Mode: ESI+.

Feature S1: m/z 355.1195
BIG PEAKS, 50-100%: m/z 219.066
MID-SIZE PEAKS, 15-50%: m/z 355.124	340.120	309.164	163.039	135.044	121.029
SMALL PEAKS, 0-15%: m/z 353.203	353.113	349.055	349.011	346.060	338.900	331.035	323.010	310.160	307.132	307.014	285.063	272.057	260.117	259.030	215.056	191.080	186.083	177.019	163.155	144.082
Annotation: Small ions: 144.082 C10H10N+. No formula scored well. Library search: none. tR 299 s.

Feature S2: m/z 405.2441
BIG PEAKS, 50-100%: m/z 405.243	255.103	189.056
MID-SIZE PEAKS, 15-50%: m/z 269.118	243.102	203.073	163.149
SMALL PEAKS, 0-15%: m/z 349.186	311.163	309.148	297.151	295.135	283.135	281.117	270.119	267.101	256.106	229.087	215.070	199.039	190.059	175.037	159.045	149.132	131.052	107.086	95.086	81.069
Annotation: Small ions: 107.086 C8H11+. Tentative formulas, best first: C27H33O3+, score 0.24. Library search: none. tR 591 s.

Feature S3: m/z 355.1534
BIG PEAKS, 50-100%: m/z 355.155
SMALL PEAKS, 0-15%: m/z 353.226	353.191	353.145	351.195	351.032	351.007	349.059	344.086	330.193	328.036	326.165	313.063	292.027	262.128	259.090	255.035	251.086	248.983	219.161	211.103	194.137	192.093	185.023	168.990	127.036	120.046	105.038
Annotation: Ion formula probably C19H24NaO5+. This ion alone may not settle the call. tR 267 s.

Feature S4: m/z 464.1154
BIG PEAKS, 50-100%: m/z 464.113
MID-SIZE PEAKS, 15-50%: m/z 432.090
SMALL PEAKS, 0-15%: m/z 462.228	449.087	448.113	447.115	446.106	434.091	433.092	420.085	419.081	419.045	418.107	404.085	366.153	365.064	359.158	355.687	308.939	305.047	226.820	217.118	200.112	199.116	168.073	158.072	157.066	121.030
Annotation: Precursor loses H2O to 446.106, CH4O to 432.090. No formula scored well. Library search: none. tR 277 s.

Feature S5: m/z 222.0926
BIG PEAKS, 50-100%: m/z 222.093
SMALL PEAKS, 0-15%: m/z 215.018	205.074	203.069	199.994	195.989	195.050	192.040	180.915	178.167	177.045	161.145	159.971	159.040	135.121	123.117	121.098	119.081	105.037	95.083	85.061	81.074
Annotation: Precursor loses C2H8NO4P to 81.074. No formula scored well. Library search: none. tR 414 s.

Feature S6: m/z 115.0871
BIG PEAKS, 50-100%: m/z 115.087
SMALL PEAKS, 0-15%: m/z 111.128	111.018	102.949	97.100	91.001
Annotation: Ion formula probably C5H11N2O+. tR 864 s.

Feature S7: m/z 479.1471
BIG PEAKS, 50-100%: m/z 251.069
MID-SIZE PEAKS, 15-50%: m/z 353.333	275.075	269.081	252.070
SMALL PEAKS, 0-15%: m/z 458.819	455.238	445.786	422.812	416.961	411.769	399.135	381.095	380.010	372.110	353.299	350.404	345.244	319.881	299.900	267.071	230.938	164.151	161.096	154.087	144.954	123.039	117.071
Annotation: Small ions: 117.071 C9H9+. No formula scored well. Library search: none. tR 567 s.

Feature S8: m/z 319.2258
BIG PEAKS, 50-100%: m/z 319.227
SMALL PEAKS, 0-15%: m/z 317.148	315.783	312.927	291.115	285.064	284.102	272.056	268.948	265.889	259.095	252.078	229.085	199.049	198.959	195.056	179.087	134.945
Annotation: Ion formula probably C18H32NaO3+. This ion alone may not settle the call. tR 475 s.

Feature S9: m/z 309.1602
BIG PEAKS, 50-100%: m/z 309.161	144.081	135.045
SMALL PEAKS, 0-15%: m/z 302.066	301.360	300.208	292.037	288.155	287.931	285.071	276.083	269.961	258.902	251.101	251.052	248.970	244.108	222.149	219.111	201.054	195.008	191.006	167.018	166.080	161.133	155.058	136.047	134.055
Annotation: Ion C19H21N2O2+, likely [M+H]+ of C19H20N2O2; structure open. tR 298 s.
Assigned peaks: 135.045: C8H7O2+; 144.081: C10H10N+; 161.133: C12H17+; 309.161: C19H21N2O2+ (precursor)

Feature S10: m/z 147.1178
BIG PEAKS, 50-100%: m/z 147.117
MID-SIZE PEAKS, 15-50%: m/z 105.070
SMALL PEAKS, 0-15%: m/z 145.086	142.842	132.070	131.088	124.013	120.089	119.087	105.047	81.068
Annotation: Ion formula probably C11H15+. tR 482 s.
Assigned peaks: 105.070: C8H9+ (loss of C3H6); 119.087: C9H11+ (loss of C2H4); 131.088: C10H11+ (loss of CH4); 147.117: C11H15+ (precursor)

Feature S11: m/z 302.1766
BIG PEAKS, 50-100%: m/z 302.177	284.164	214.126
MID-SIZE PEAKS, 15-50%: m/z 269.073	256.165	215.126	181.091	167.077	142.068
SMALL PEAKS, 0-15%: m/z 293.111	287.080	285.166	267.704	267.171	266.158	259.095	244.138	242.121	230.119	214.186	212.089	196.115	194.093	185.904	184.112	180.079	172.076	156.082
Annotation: Ion C18H24NO3+, likely [M+H]+ of C18H23NO3; structure open. Likely class: Indoles and derivatives. A better scan would help confirm this. tR 272 s.
Assigned peaks: 156.082: C11H10N+; 172.076: C11H10NO+; 184.112: C13H14N+; 214.126: C14H16NO+ (loss of C4H8O2); 230.119: C14H16NO2+ (loss of C4H8O); 242.121: C15H16NO2+ (loss of C3H8O); 266.158: C18H20NO+ (loss of 2 H2O); 284.164: C18H22NO2+ (loss of H2O); 302.177: C18H24NO3+ (precursor)

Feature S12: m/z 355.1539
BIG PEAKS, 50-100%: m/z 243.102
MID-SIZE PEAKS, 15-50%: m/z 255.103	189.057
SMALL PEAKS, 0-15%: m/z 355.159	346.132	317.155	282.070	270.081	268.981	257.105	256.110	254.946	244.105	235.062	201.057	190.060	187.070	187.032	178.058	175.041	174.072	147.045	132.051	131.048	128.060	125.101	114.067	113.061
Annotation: Ion formula probably C21H23O5+. tR 317 s.
Assigned peaks: 113.061: C6H9O2+; 189.057: C11H9O3+; 201.057: C12H9O3+; 243.102: C15H15O3+; 255.103: C16H15O3+; 355.159: C21H23O5+ (precursor)

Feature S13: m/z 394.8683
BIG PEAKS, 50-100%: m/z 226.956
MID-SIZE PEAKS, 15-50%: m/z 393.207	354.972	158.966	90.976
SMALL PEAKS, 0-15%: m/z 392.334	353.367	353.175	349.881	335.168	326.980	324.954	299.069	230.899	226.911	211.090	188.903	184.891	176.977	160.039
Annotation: Reads as inorganic or metal-containing ion. tR 863 s.

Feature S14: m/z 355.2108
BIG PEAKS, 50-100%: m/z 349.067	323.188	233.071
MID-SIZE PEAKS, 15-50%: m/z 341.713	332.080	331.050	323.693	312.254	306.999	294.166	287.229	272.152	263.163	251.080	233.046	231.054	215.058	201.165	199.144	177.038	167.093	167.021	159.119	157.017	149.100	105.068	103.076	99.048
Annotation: Precursor loses CH4O to 323.188. Small ions: 159.119 C12H15+. No formula scored well. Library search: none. tR 476 s.

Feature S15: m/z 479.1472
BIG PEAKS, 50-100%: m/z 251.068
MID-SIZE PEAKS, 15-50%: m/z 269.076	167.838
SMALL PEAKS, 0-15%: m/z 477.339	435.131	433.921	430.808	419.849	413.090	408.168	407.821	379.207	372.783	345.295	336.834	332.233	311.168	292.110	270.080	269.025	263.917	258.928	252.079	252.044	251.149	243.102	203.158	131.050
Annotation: Ion formula probably C28H24NaO6+. This ion alone may not settle the call. tR 611 s.
Assigned peaks: 131.050: C9H7O+; 251.068: C14H12NaO3+

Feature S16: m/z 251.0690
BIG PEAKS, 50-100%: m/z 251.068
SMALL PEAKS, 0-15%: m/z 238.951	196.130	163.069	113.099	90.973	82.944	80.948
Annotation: Ion formula probably C14H12NaO3+. This ion alone may not settle the call. tR 738 s.

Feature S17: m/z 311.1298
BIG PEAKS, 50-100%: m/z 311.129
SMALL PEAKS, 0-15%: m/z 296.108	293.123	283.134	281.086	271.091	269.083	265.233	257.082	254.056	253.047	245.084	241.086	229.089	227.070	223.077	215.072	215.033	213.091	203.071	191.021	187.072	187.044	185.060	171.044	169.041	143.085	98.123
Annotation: Ion formula probably C19H19O4+. A better scan would help confirm this. tR 481 s.
Assigned peaks: 143.085: C11H11+; 171.044: C11H7O2+; 185.060: C12H9O2+; 203.071: C12H11O3+; 213.091: C14H13O2+ (loss of C5H6O2); 215.072: C13H11O3+ (loss of C6H8O); 223.077: C15H11O2+ (loss of C4H8O2); 227.070: C14H11O3+ (loss of C5H8O); 229.089: C14H13O3+ (loss of C5H6O); 241.086: C15H13O3+ (loss of C4H6O); 245.084: C14H13O4+ (loss of C5H6); 257.082: C15H13O4+ (loss of C4H6); 269.083: C16H13O4+ (loss of C3H6); 283.134: C18H19O3+ (loss of CO); 311.129: C19H19O4+ (precursor)

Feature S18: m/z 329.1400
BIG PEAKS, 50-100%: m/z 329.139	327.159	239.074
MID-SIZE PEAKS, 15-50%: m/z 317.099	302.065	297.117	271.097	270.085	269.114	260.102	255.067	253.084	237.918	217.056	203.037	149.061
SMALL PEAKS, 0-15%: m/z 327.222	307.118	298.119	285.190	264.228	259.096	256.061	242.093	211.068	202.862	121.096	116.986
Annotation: Precursor loses CH4O to 297.117. Small ions: 121.096 C4H13N2O2+. No formula scored well. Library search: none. tR 310 s.

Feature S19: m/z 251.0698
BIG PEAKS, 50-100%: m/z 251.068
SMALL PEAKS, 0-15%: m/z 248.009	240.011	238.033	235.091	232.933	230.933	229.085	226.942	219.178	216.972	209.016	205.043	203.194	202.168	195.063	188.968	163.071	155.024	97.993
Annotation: Ion formula probably C14H12NaO3+. This ion alone may not settle the call. tR 504 s.

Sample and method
Organism: Citrus sinensis
Mass spectrometer: maXis 4G
Preparation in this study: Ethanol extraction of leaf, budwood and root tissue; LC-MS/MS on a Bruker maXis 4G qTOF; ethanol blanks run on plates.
This injection: health: Survivor; genotype: rootstock Sour Orange; strain: Parson Brown scion; extract: ethanol; disease rating: 1.5; material: Roots; setting: orchard grove
Dataset: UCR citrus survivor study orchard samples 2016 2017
